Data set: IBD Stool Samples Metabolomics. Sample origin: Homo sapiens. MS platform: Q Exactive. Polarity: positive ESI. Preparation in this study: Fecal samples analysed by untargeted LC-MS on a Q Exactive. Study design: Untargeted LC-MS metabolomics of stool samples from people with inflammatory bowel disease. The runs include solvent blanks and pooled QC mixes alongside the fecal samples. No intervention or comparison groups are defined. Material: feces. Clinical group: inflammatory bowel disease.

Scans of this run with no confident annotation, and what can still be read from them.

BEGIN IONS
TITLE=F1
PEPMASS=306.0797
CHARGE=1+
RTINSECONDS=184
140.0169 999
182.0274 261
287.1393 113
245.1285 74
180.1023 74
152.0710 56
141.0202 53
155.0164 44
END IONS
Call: Small ions: 152.0710 C8H10NO2+. Candidate ion formulas, none certain: C15H16NO4S+ (70% of fragment height). If right, neutral C15H15NO4S, [M+H]+.

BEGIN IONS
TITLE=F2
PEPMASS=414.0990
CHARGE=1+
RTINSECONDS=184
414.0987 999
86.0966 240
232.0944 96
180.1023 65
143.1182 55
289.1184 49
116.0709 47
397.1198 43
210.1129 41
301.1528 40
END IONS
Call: Small ions: 143.1182 C7H15N2O+, 116.0709 C5H10NO2+, 86.0966 C5H12N+.

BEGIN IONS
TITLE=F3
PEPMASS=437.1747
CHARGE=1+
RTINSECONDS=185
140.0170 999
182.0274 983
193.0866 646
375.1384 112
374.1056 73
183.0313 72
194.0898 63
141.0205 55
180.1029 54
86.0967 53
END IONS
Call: Small ions: 86.0967 C5H12N+. Candidate ion formulas, none certain: C21H29N2O6S+ (91% of fragment height). If right, neutral C21H28N2O6S, [M+H]+.

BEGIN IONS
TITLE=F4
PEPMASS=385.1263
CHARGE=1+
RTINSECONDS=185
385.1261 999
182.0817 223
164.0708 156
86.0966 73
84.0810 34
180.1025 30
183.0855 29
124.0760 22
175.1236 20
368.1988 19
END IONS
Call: Small ions: 124.0760 C7H10NO+, 86.0966 C5H12N+, 84.0810 C5H10N+.

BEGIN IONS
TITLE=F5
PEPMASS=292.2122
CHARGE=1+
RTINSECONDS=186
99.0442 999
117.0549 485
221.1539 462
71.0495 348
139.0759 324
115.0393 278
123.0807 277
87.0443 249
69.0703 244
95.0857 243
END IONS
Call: A weak lead: FA 14:1;O3, C14H26O5, [M+NH4]+. Confidence 0.71.

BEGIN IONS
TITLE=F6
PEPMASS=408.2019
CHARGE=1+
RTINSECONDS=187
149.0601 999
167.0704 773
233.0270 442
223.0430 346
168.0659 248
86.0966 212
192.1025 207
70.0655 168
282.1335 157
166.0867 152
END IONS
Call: Best ion formula, uncertain: C21H30NO7+. Confidence 0.80.

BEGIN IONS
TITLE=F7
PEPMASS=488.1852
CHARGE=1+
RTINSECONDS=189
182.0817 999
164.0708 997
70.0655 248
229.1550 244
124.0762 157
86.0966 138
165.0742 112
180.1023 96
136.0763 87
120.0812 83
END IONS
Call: Small ions: 136.0763 C8H10NO+, 124.0762 C7H10NO+, 120.0812 C8H10N+, 86.0966 C5H12N+, 70.0655 C4H8N+. Candidate ion formulas, none certain: C24H30N3O6S+ (97% of fragment height).

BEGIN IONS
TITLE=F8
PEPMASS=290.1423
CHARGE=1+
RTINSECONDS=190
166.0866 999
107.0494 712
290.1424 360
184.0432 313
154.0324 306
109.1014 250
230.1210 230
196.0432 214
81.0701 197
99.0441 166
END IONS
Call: Precursor loses C2H4O2 to 230.1210. Best ion formula, uncertain: C13H24NO4S+. Confidence 0.83.

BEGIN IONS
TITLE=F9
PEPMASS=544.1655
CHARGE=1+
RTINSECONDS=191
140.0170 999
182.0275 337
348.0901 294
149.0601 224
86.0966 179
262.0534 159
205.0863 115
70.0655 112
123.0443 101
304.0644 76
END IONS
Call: Small ions: 123.0443 C7H7O2+, 86.0966 C5H12N+, 70.0655 C4H8N+.

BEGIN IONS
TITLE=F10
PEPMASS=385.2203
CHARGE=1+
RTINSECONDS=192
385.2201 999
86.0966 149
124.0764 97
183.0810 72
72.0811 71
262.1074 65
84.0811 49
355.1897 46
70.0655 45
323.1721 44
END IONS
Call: Small ions: 124.0764 C7H10NO+, 86.0966 C5H12N+, 84.0811 C5H10N+, 72.0811 C4H10N+, 70.0655 C4H8N+.

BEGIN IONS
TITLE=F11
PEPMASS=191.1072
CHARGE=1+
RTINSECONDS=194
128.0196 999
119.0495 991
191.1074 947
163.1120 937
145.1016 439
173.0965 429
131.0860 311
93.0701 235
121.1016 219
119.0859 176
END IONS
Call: Precursor loses H2O to 173.0965, CO to 163.1120, CH2O2 to 145.1016, C2H4O2 to 131.0860. Composition C12H15O2+; not identified further. May be an in-source fragment. Confidence 0.98.

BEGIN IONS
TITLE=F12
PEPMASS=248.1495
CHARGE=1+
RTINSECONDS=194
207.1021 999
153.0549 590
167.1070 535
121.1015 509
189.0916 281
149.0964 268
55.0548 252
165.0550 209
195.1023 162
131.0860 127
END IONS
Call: Best ion formula, uncertain: C11H22NO5+. This spectrum alone may not be enough to confirm it. Confidence 0.75.

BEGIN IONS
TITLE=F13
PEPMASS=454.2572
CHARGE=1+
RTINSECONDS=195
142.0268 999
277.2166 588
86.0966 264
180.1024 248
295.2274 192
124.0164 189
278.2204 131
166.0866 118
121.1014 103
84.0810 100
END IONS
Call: Best ion formula, uncertain: C25H37NNaO5+. Another ion of the same compound would help confirm this. Confidence 0.73.

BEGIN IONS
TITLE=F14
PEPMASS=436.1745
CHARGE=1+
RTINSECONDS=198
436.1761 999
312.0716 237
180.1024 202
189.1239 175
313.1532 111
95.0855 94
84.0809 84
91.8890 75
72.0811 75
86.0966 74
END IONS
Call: Small ions: 95.0855 C7H11+, 86.0966 C5H12N+, 84.0809 C5H10N+, 72.0811 C4H10N+.

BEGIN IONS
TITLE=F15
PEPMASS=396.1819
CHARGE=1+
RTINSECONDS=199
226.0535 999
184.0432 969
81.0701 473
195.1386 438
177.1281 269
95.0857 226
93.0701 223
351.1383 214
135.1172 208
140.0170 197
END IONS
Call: Small ions: 135.1172 C10H15+, 95.0857 C7H11+, 93.0701 C7H9+, 81.0701 C6H9+. Candidate ion formulas, none certain: C18H31NNaO5S+ (87% of fragment height).

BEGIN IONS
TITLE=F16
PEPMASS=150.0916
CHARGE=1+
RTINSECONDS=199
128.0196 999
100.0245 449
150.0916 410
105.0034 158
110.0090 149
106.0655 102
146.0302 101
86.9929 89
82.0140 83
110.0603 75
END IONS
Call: Composition C9H12NO+; not identified further. May be an in-source fragment. Much of the strong signal is not assigned to this ion.

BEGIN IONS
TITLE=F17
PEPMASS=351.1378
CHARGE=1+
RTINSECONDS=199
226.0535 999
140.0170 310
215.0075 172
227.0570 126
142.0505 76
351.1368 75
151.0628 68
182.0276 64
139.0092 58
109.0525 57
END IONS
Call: Small ions: 142.0505 C6H8NO3+. Candidate ion formulas, none certain: C17H23N2O4S+ (80% of fragment height). If right, neutral C17H22N2O4S, [M+H]+.

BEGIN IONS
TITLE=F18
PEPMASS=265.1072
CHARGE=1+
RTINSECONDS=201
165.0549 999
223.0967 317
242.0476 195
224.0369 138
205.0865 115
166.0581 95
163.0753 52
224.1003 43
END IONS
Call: Precursor loses C2H2O to 223.0967, C2H4O2 to 205.0865. Likely formula C14H16O5 ([M+H]+, ion C14H17O5+). Confidence 0.72.

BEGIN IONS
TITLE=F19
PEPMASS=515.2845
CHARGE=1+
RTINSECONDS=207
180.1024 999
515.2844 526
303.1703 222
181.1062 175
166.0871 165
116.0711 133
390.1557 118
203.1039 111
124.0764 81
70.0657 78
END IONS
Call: Small ions: 166.0871 C9H12NO2+, 124.0764 C7H10NO+, 116.0711 C5H10NO2+, 70.0657 C4H8N+.

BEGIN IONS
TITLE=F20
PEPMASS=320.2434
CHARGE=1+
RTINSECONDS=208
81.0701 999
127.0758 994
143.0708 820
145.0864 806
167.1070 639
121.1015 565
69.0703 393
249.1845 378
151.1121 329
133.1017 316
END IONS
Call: A weak lead: FA 16:1;O3, C16H30O5, [M+NH4]+. Confidence 0.77.

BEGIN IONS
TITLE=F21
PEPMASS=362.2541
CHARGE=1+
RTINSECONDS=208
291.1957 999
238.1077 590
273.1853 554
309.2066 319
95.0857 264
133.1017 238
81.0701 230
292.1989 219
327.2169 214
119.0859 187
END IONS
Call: Precursor loses H2O + NH3 to 327.2169. Best ion formula, uncertain: C18H36NO6+. Confidence 0.77.
Chance of each structure for C18H32O6 [M+NH4]+: 0.10 delta14-10-PhytoF, CCC(O)C=CC1OC(C(O)CCCCCCCC(=O)O)CC1O; 0.05 delta14-9-PhytoF, CCC(O)C=CC(O)C1CC(O)C(CCCCCCCC(=O)O)O1; 0.03 FA 18:2+4O, CCC(O)C1CC(O)C(C=CC(O)CCCCCCCC(=O)O)O1; 0.82 something else

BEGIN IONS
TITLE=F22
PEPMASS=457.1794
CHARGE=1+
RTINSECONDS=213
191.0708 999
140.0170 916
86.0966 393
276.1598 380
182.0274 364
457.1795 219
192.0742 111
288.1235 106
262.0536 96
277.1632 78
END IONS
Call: Small ions: 86.0966 C5H12N+. Candidate ion formulas, none certain: C24H29N2O5S+ (89% of fragment height). If right, neutral C24H28N2O5S, [M+H]+.

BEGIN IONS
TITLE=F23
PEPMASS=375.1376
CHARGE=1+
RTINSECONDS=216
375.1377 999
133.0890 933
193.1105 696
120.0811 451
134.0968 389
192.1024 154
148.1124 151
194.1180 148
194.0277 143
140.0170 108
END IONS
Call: Best ion formula, uncertain: C19H23N2O4S+. Confidence 0.53.

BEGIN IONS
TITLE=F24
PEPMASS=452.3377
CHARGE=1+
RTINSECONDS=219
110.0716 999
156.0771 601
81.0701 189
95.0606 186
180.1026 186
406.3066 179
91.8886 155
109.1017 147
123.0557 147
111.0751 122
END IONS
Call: Best ion formula, uncertain: C26H46NO5+.

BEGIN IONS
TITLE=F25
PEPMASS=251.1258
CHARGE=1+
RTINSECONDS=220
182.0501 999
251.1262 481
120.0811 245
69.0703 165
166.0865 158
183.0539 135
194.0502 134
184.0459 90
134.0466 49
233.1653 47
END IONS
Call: Small ions: 120.0811 C8H10N+, 69.0703 C5H9+.

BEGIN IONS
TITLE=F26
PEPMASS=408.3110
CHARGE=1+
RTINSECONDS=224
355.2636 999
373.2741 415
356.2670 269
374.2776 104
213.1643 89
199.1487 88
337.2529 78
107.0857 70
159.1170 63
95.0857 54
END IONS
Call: Precursor loses H2O + NH3 to 373.2741. [M+NH4]+ of C24H38O4; a weak lead is 7alpha-hydroxy-3-oxo-5beta-cholan-24-oate, CC(CCC(=O)O)C1CCC2C3C(O)CC4CC(=O)CCC4(C)C3CCC12C or something close to it. Class: Steroids and steroid derivatives. Confidence 0.69.
Chance of each structure for C24H38O4 [M+NH4]+: 0.30 Apocholic acid, CC(CCC(=O)O)C1CCC2=C3CCC4CC(O)CCC4(C)C3CC(O)C21C; 0.12 7alpha-hydroxy-3-oxo-5beta-cholan-24-oate, CC(CCC(=O)O)C1CCC2C3C(O)CC4CC(=O)CCC4(C)C3CCC12C; 0.58 something else

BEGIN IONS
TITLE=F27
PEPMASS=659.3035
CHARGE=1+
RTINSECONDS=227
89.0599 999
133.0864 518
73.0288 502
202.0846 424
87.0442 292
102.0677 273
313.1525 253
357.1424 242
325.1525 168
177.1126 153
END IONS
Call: Small ions: 133.0864 C6H13O3+, 89.0599 C4H9O2+, 87.0442 C4H7O2+, 73.0288 C3H5O2+.

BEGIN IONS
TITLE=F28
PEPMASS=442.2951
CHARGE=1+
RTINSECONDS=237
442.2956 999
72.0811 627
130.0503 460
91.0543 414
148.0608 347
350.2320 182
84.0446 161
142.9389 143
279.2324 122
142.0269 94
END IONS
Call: Best ion formula, uncertain: C27H40NO4+. This scan alone may not settle the call. Confidence 0.73.

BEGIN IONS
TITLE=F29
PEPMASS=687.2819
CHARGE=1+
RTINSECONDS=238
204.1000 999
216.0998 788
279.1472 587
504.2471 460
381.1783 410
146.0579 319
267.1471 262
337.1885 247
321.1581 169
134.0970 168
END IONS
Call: Small ions: 134.0970 C9H12N+.

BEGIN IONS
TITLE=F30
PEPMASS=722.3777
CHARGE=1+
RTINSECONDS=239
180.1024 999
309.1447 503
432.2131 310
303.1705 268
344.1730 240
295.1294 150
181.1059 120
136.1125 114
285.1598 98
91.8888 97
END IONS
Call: Small ions: 136.1125 C9H14N+.
